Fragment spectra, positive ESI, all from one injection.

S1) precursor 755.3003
85.0286 5 C4H5O2+
139.0388 5 C7H7O3+
146.0601 2
164.0702 3
165.0543 8 C9H9O3+
211.0964 2
264.1013 4
278.1172 6 C18H16NO2+
306.1122 7 C19H16NO3+
310.1431 3
335.1392 5 C20H19N2O3+
336.1212 3
338.1378 12 C20H20NO4+
349.1536 3
353.1491 2
365.1491 2
367.1644 100 C21H23N2O4+
383.1587 3
411.1895 6
491.1760 11 C21H31O13+
515.2501 2
523.2053 13 C25H33NO11+•
561.2203 6
593.2481 38 C32H37N2O9+ (loss of C6H10O5)
755.3004 48 precursor
Which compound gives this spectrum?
Ion formula probably C38H47N2O14+. Estimated probability 0.68. RT 5.0 min.

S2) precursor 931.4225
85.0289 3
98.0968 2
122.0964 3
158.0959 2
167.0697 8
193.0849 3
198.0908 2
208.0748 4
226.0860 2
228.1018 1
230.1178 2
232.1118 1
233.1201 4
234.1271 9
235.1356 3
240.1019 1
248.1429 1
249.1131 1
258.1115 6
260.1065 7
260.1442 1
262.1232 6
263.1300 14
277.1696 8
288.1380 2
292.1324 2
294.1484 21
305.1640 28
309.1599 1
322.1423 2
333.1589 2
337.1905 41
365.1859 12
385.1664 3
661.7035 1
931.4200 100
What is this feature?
Low-mass fragments fit 122.0964 C8H12N+, 98.0968 C6H12N+. No formula scored well. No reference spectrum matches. RT 5.1 min.

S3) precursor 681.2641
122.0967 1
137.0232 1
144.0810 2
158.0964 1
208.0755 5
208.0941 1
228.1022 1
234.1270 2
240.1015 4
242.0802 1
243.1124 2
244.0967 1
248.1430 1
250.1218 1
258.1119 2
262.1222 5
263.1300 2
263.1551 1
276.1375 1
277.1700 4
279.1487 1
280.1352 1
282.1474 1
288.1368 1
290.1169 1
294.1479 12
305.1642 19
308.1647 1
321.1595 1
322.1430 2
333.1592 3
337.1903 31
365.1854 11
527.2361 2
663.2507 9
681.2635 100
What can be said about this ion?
Formula candidates: C35H41N2O12+ (93% of fragment height). If right, neutral C35H40N2O12, [M+H]+. If C35H41N2O12+: peaks explained: 365.1854 C22H25N2O3+, 337.1903 C21H25N2O2+, 333.1592 C21H21N2O2+, 322.1430 C20H20NO3+, 305.1642 C20H21N2O+, 294.1479 C19H20NO2+, 277.1700 C19H21N2+, 262.1222 C18H16NO+, 258.1119 C15H16NO3+, 248.1430 C18H18N+, 243.1124 C14H15N2O2+, 242.0802 C14H12NO3+, 240.1015 C15H14NO2+, 234.1270 C17H16N+, 208.0755 C14H10NO+, 158.0964 C11H12N+, 144.0810 C10H10N+. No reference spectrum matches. RT 4.9 min.

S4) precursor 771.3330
71.0497 1 C4H7O+
85.0287 2 C4H5O2+
127.0386 1 C6H7O3+
139.0387 14 C7H7O3+
165.0546 1 C9H9O3+
167.0697 2 C9H11O3+
183.0648 2 C9H11O4+
195.0650 2 C10H11O4+
198.0911 1 C13H12NO+
255.1126 1 C15H15N2O2+
280.1317 1
281.2014 1 C19H25N2+
305.1641 5 C20H21N2O+
306.1485 2 C20H20NO2+
323.1757 3 C20H23N2O2+
348.1838 2
349.1899 7 C22H25N2O2+
351.1689 5 C21H23N2O3+
365.1850 5 C22H25N2O3+
383.1954 7 C22H27N2O4+
408.2047 1
409.2111 20 C24H29N2O4+
411.1910 14 C23H27N2O5+
489.2020 2 C28H29N2O6+
521.2280 1 C29H33N2O7+
523.2413 1
531.2480 5 C31H35N2O6+
549.2602 1 C31H37N2O7+
559.2446 5 C32H35N2O7+
571.2632 2 C30H39N2O9+
573.2588 1 C33H37N2O7+ (loss of C6H14O7)
577.2567 1 C37H37O6+ (loss of C2H14N2O8)
591.2672 5 C30H41NO11+•
609.2790 14 C33H41N2O9+ (loss of C6H10O5)
753.3191 2
771.3314 100 precursor
Annotation?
Ion formula probably C39H51N2O14+. Estimated probability 0.59. RT 5.1 min.

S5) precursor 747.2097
59.9471 2
110.8723 2
115.1492 2
151.0390 3
167.0313 6 C6H8NaO4+
197.0791 4
207.0646 3
361.0866 5
379.0990 40 C16H20NaO9+
383.1958 10
391.0996 35 C17H20NaO9+
409.1098 100 C17H22NaO10+
411.1914 4
411.3641 3
706.4551 3
745.6406 8
747.2080 97 precursor
Identity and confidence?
Tentatively Arillanin A, COc1cc(C=CC(=O)OC2C(O)C(CO)OC2(CO)OC2OC(COC(=O)C=Cc3cc(OC)c(O)c(OC)c3)C(O)C(O)C2O)ccc1O or a related isomer (C33H40O18, [M+Na]+). Likely class: Cinnamic acids and derivatives. Estimated probability 0.52. RT 4.8 min.
Structure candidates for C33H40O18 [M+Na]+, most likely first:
Arillanin A, COc1cc(C=CC(=O)OC2C(O)C(CO)OC2(CO)OC2OC(COC(=O)C=Cc3cc(OC)c(O)c(OC)c3)C(O)C(O)C2O)ccc1O, p=0.27
COc1cc(C=CC(=O)OCC2OC(OC3(CO)OC(CO)C(O)C3OC(=O)C=Cc3cc(OC)c(O)c(OC)c3)C(O)C(O)C2O)ccc1O, p=0.13
COc1cc(C=CC(=O)OCC2OC(CO)(OC3OC(CO)C(O)C(OC(=O)C=Cc4cc(OC)c(O)c(OC)c4)C3O)C(O)C2O)ccc1O, p=0.06
COc1cc(C=CC(=O)OC2C(O)C(CO)OC(OC3(CO)OC(COC(=O)C=Cc4cc(OC)c(O)c(OC)c4)C(O)C3O)C2O)ccc1O, p=0.05
something else, p=0.49

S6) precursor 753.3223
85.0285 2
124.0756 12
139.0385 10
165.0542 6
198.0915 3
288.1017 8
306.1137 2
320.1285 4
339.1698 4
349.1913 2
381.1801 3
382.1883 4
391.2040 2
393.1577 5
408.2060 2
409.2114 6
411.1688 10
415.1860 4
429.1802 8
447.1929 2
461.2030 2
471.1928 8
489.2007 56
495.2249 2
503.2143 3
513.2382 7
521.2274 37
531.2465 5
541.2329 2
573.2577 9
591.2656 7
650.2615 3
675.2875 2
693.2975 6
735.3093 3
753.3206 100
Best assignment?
Formula candidates: C39H49N2O13+ (96% of fragment height). If right, neutral C39H48N2O13, [M+H]+. If C39H49N2O13+: peaks explained: 735.3093 C39H47N2O12+, 573.2577 C33H37N2O7+, 541.2329 C32H33N2O6+, 521.2274 C29H33N2O7+, 513.2382 C31H33N2O5+, 489.2007 C28H29N2O6+, 429.1802 C26H25N2O4+, 415.1860 C22H27N2O6+, 411.1688 C26H23N2O3+, 409.2114 C24H29N2O4+, 391.2040 C29H27O+, 381.1801 C22H25N2O4+, 349.1913 C22H25N2O2+, 339.1698 C20H23N2O3+, 320.1285 C20H18NO3+, 288.1017 C19H14NO2+, 198.0915 C13H12NO+, 165.0542 C9H9O3+, 139.0385 C7H7O3+, 124.0756 C7H10NO+. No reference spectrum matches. RT 5.1 min.

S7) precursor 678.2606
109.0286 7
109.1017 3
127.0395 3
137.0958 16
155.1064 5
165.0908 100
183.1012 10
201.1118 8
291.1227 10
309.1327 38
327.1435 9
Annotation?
Low-mass fragments fit 165.0908 C10H13O2+, 155.1064 C9H15O2+, 137.0958 C9H13O+, 109.0286 C6H5O2+. Formula candidates: C29H44NO17+ (90% of fragment height). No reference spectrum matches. RT 5.1 min.

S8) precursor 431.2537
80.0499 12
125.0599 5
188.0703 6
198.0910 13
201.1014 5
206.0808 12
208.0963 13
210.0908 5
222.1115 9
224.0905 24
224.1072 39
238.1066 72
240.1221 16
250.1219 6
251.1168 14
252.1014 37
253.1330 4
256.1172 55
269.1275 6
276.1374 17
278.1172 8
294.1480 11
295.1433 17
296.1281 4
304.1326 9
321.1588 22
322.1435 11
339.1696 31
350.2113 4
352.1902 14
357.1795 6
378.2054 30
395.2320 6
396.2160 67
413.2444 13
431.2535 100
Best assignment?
Neutral losses: H2O to 413.2444, H2O + NH3 to 396.2160. Formula candidates: C24H35N2O5+ (55% of fragment height). If right, neutral C24H34N2O5, [M+H]+. If C24H35N2O5+: fragment formulas: 396.2160 C24H30NO4+, 395.2320 C24H31N2O3+, 378.2054 C24H28NO3+, 357.1795 C20H25N2O4+, 352.1902 C22H26NO3+, 350.2113 C23H28NO2+, 269.1275 C16H17N2O2+, 256.1172 C12H18NO5+, 253.1330 C16H17N2O+, 240.1221 C12H18NO4+, 238.1066 C12H16NO4+, 224.1072 C15H14NO+, 224.0905 C11H14NO4+, 222.1115 C12H16NO3+, 210.0908 C14H12NO+, 208.0963 C11H14NO3+, 206.0808 C11H12NO3+, 201.1014 C12H13N2O+, 198.0910 C13H12NO+, 188.0703 C11H10NO2+, 125.0599 C7H9O2+, 80.0499 C5H6N+. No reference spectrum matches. RT 5.1 min.

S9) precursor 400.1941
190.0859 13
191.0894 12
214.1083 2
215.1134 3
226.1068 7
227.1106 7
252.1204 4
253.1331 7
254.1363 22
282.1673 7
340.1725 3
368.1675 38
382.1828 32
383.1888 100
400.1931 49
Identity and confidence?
Neutral losses: H2O to 382.1828, CH4O to 368.1675, C6H10O4 to 254.1363. No formula scored well. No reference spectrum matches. RT 5.2 min.

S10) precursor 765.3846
222.1117 2
366.1940 4
381.1797 8 C22H25N2O4+
382.1832 15 C17H26N4O6+•
383.1951 100 C22H27N2O4+
384.1985 22
385.2025 12
What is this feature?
Ion formula probably C44H53N4O8+. Estimated probability 0.71. RT 4.9 min.

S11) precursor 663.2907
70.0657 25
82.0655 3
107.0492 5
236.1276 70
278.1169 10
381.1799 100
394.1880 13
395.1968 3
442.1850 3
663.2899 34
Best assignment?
Formula candidates: C36H43N2O10+ (85% of fragment height). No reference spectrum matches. RT 5.0 min.

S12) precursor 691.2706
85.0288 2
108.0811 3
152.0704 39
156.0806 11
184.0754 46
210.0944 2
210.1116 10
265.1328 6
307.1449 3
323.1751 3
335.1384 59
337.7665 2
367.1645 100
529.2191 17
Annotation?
Neutral losses: C6H10O5 to 529.2191, C12H20O10 to 367.1645. Low-mass fragments fit 156.0806 C11H10N+, 152.0704 C8H10NO2+. No formula scored well. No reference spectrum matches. RT 5.2 min.

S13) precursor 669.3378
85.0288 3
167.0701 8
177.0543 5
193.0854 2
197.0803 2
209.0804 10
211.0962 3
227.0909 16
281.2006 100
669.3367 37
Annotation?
Low-mass fragments fit 167.0701 C9H11O3+. Formula candidates: C36H49N2O10+ (95% of fragment height). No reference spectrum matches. RT 5.2 min.

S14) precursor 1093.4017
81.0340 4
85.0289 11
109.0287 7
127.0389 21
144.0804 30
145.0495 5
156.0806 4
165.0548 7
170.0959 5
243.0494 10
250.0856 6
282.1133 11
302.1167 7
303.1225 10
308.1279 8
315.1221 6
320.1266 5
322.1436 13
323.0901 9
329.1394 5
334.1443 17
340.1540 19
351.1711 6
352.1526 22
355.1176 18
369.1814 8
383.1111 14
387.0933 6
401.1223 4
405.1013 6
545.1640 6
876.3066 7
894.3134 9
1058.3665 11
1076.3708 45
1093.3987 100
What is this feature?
Neutral losses: H2O + NH3 to 1058.3665. Low-mass fragments fit 170.0959 C12H12N+, 156.0806 C11H10N+, 145.0495 C6H9O4+, 144.0804 C10H10N+, 127.0389 C6H7O3+, 109.0287 C6H5O2+. No formula scored well. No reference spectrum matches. RT 4.9 min.

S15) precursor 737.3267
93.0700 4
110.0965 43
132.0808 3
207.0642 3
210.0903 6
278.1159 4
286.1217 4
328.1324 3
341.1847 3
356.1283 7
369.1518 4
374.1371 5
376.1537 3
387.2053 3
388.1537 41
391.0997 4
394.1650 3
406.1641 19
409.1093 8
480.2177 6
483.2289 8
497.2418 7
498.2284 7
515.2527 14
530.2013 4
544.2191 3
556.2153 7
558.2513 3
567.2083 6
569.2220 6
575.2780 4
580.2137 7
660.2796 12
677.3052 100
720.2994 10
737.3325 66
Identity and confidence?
Neutral losses: C2H4O2 to 677.3052. Low-mass fragments fit 110.0965 C7H12N+. No formula scored well. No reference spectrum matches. RT 5.0 min.

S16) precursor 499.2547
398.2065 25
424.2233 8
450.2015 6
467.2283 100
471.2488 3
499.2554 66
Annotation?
Neutral losses: CH4O to 467.2283. Formula candidates: C26H35N4O6+ (91% of fragment height). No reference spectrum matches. RT 4.9 min.

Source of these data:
Organism or sample type: Hedera canariensis
Instrument: Orbitrap Fusion
Run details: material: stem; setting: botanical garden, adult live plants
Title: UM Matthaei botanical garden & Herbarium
